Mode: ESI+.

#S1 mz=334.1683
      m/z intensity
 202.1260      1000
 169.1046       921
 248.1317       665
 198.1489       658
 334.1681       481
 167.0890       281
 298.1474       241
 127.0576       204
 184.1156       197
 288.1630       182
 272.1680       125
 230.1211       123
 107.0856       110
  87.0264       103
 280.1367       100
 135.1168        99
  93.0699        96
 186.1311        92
Likely formula C15H27NO5S ([M+H]+, ion C15H28NO5S+). It comes off at 5.6 min.
Annotated peaks: m/z 334.1681 precursor | m/z 298.1474 C15H24NO3S+ loss of 2 H2O | m/z 288.1630 C14H26NO3S+ loss of CH2O2 | m/z 280.1367 C15H22NO2S+ loss of 3 H2O | m/z 272.1680 C14H26NO2S+ loss of CH2O3 | m/z 248.1317 C11H22NO3S+ loss of C4H6O2 | m/z 230.1211 C11H20NO2S+ | m/z 202.1260 C10H20NOS+ | m/z 198.1489 C11H20NO2+ | m/z 186.1311 C10H20NS+ | m/z 184.1156 C10H18NS+ | m/z 169.1046 C10H17S+ | m/z 167.0890 C10H15S+ | m/z 135.1168 C10H15+ | m/z 127.0576 C7H11S+ | m/z 107.0856 C8H11+ | m/z 93.0699 C7H9+ | m/z 87.0264 C4H7S+

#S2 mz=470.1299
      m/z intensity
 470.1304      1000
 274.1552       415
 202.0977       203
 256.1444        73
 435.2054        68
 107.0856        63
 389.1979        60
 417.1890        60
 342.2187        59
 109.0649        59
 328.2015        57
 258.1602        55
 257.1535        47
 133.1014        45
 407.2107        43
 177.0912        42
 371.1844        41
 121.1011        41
By mass alone: 133.1014 C10H13+, 121.1011 C9H13+, 109.0649 C7H9O+, 107.0856 C8H11+. It comes off at 7.2 min.

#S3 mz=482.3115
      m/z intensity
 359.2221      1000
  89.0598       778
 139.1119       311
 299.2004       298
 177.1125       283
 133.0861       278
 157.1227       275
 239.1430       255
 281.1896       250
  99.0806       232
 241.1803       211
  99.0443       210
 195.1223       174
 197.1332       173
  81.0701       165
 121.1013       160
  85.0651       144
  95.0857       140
Likely formula C26H40O7 ([M+NH4]+, ion C26H44NO7+). It comes off at 8.5 min.
Annotated peaks: m/z 241.1803 C14H25O3+ | m/z 239.1430 C17H19O+ | m/z 197.1332 C15H17+ | m/z 195.1223 C8H19O5+ | m/z 157.1227 C9H17O2+ | m/z 139.1119 C9H15O+ | m/z 121.1013 C9H13+ | m/z 99.0806 C6H11O+ | m/z 99.0443 C5H7O2+ | m/z 95.0857 C7H11+ | m/z 85.0651 C5H9O+ | m/z 81.0701 C6H9+

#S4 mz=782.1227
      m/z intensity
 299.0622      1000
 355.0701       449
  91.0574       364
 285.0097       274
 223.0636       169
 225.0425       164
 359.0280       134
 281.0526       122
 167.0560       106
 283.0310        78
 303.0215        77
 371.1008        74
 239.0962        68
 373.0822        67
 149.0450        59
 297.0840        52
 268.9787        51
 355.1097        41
By mass alone: 167.0560 C6H7N4O2+, 149.0450 C5H9O5+. It comes off at 12.2 min.

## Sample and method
Source given for the study: environmental samples
Acquired on: Q Exactive
Study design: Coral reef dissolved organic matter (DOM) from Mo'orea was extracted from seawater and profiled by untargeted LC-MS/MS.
Setting: coral reef, Mo'orea
Method: Q Exactive LC-MS/MS, PPL extract
Material: seawater DOM (PPL extract)
Data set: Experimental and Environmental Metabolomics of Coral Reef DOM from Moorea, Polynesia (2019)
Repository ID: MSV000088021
